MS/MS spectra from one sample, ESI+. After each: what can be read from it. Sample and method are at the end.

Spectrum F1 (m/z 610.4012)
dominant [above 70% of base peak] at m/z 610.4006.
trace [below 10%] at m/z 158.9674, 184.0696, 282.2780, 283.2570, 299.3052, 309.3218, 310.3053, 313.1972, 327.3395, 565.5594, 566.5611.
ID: Best ion formula, uncertain: C35H58NNaO4P+. This scan alone may not settle the call. Eluted at 9.6 min.

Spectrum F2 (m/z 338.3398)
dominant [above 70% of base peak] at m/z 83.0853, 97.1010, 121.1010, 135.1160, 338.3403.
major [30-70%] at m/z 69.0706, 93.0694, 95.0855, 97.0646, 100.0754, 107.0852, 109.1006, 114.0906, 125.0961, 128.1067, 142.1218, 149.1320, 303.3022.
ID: Neutral losses: H2O + NH3 to 303.3022. By mass alone: 97.1010 C7H13+, 95.0855 C7H11+, 83.0853 C6H11+, 69.0706 C5H9+. No confident formula. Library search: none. Eluted at 9.1 min.

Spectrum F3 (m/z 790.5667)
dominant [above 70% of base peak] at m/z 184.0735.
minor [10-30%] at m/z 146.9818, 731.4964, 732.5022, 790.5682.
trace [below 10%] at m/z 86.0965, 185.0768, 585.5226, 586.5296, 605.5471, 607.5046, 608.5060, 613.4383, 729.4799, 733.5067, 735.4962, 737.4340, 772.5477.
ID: Best ion formula, uncertain: C44H82NNaO7P+. Eluted at 8.3 min.
Peak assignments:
146.9818: C2H5NaO4P+

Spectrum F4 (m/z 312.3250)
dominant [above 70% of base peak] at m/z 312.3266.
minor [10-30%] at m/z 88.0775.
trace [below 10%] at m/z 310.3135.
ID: Composition C20H42NO+; not identified further. This scan alone may not settle the call. Eluted at 8.8 min.

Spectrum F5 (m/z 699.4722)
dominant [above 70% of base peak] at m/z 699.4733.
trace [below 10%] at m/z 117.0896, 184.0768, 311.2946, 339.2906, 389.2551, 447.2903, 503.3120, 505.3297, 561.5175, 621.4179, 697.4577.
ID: Best ion formula, uncertain: C37H68N2O8P+. Eluted at 8.9 min.
Peak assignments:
184.0768: C12H10NO+
311.2946: C20H39O2+
339.2906: C21H39O3+
561.5175: C36H67NO3+•
699.4733: precursor

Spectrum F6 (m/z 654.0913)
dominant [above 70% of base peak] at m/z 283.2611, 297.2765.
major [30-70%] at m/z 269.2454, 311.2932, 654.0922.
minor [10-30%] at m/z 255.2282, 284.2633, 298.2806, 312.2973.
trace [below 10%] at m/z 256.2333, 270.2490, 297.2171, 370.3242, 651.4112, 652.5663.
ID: Likely inorganic or metal-containing ion. This scan alone may not settle the call. Eluted at 9.4 min.

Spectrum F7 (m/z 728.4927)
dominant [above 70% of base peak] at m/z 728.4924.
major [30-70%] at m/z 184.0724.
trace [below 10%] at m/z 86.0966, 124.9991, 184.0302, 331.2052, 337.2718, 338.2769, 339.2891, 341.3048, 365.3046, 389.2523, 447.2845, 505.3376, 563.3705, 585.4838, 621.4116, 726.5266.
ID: Best ion formula, uncertain: C39H71NO9P+. This scan alone may not settle the call. Eluted at 9.2 min.

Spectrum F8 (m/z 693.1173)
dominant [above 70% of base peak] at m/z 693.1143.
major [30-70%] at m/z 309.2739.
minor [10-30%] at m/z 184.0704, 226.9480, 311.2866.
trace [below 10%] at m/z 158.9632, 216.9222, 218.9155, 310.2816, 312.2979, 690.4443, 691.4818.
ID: Likely inorganic or metal-containing ion. This scan alone may not settle the call. Eluted at 9.8 min.

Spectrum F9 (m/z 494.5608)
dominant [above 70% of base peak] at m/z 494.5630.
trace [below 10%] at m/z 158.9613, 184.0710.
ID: Likely inorganic or metal-containing ion. This scan alone may not settle the call. Eluted at 9.3 min.

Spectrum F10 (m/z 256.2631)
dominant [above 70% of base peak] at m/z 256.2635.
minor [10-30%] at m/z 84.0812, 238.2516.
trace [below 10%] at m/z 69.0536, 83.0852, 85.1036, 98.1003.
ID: Composition C16H34NO+; not identified further. This scan alone may not settle the call. Eluted at 8.6 min.

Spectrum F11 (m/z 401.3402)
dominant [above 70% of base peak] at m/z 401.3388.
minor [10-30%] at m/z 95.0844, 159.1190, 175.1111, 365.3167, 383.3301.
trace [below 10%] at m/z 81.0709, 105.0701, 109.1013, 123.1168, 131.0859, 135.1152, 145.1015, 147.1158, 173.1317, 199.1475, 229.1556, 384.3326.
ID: Neutral losses: H2O to 383.3301. By mass alone: 145.1015 C11H13+, 131.0859 C10H11+, 109.1013 C8H13+, 105.0701 C8H9+, 81.0709 C6H9+. No confident formula. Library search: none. Eluted at 8.9 min.

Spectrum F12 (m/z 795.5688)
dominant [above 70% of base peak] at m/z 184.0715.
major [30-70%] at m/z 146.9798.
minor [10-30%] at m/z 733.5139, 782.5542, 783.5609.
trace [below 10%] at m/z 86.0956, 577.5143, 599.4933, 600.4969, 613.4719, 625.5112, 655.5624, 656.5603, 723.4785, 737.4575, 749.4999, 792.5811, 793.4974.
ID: Best ion formula, uncertain: C44H80N2O8P+. This scan alone may not settle the call. Eluted at 9.7 min.

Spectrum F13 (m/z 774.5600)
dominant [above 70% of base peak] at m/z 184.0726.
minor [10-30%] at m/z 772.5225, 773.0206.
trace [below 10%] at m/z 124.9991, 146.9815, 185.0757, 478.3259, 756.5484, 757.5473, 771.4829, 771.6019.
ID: Composition C42H81NO9P+; not identified further. This scan alone may not settle the call. Eluted at 9.0 min.

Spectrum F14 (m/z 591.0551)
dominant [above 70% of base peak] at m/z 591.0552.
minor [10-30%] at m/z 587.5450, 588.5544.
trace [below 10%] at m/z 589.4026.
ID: Likely inorganic or metal-containing ion. This scan alone may not settle the call. Eluted at 9.4 min.

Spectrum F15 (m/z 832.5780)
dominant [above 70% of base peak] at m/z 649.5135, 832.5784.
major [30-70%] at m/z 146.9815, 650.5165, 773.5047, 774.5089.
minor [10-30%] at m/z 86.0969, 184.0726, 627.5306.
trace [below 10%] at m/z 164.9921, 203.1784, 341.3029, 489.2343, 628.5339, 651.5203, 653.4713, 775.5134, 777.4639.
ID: Neutral losses: C3H9N to 773.5047. By mass alone: 86.0969 C5H12N+. No confident formula. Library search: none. Eluted at 8.9 min.

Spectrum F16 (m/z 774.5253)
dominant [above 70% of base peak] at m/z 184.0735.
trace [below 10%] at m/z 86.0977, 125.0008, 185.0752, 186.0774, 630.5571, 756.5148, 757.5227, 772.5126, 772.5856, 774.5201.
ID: Tentatively the lipid PS 35:2 (C41H76NO10P, [M+H]+). Eluted at 8.3 min.
Peak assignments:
184.0735: C5H15NO4P+

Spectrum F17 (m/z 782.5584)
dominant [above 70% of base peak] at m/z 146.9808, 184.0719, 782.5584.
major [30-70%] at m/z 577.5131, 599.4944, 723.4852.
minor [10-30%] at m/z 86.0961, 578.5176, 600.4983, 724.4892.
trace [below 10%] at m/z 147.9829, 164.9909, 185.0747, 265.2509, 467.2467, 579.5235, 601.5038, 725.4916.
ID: Neutral losses: C3H9N to 723.4852. By mass alone: 86.0961 C5H12N+. No confident formula. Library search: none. Eluted at 9.5 min.

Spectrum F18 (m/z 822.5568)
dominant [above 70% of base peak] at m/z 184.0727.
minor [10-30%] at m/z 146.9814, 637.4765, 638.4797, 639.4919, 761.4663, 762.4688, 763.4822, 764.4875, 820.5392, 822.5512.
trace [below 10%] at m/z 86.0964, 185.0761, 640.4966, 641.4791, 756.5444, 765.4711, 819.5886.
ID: Best ion formula, uncertain: C44H80NNaO9P+. The selected precursor is its M+2 isotope peak. Eluted at 9.0 min.

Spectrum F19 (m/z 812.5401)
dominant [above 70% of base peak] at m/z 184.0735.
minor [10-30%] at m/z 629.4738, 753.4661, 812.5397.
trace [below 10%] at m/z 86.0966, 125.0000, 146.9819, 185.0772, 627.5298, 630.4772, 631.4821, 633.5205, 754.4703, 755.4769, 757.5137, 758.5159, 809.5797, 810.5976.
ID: Best ion formula, uncertain: C42H80NNaO10P+. Eluted at 8.3 min.
Peak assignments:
146.9819: C2H5NaO4P+
812.5397: precursor

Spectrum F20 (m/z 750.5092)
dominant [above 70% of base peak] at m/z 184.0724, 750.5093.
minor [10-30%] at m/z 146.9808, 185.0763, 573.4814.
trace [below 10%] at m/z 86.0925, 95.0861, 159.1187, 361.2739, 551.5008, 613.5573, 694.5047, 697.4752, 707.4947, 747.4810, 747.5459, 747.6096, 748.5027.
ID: Best ion formula, uncertain: C42H73NO8P+. This scan alone may not settle the call. Eluted at 9.1 min.

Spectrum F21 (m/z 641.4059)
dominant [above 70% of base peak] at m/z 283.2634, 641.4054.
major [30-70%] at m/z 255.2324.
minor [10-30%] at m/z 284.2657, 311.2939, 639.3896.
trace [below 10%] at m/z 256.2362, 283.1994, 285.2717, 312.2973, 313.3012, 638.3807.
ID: Best ion formula, uncertain: C36H58NaO8+. This scan alone may not settle the call. Eluted at 8.4 min.
Ranked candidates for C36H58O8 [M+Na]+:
sinularia glycoside, C=C(CCC(C)C1C(O)CC2C3C(O)C=C4CC(OC5OC(C)C(OC(C)=O)C(O)C5O)CCC4(C)C3CCC21C)C(C)C, p=8%
C=C(CCC(C)C1C(O)CC2C3CC=C4CC(OC5OC(C)C(O)C(OC(C)=O)C5O)CCC4(C)C3C(O)CC21C)C(C)C, p=3%
C=C(CCC(C)C1C(O)CC2C3CC=C4CC(OC5OC(C)C(OC(C)=O)C(O)C5O)CCC4(C)C3C(O)CC21C)C(C)C, p=3%
something else, p=86%
Peak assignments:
255.2324: C16H31O2+
283.2634: C18H35O2+
311.2939: C20H39O2+
641.4054: precursor

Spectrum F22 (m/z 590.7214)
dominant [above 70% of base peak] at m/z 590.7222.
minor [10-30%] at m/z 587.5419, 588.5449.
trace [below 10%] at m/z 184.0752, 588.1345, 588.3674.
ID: Likely inorganic or metal-containing ion. Eluted at 9.3 min.

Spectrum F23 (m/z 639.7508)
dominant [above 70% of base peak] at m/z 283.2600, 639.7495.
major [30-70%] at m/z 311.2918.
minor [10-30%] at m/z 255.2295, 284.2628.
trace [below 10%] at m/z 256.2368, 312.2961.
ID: Likely inorganic or metal-containing ion. This scan alone may not settle the call. Eluted at 9.4 min.

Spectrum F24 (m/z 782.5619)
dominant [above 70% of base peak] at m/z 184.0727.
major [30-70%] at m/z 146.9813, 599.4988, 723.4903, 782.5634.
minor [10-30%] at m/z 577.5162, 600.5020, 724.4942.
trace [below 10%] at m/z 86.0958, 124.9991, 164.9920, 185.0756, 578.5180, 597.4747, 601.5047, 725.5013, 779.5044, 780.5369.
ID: Neutral losses: C3H9N to 723.4903. By mass alone: 86.0958 C5H12N+. No confident formula. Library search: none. Eluted at 8.8 min.

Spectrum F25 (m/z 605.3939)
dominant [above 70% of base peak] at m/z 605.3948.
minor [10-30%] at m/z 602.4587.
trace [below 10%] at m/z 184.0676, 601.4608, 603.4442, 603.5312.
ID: Best ion formula, uncertain: C30H58N2O8P+. This scan alone may not settle the call. Eluted at 9.3 min.

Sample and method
Sample origin: Mus musculus
Mass spectrometer: impact
Preparation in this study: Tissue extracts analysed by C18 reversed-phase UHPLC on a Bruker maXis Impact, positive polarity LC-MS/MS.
Material: uterus
Treatment: Trichomonas colonization
Method: C18 RP-UHPLC positive maXis Impact
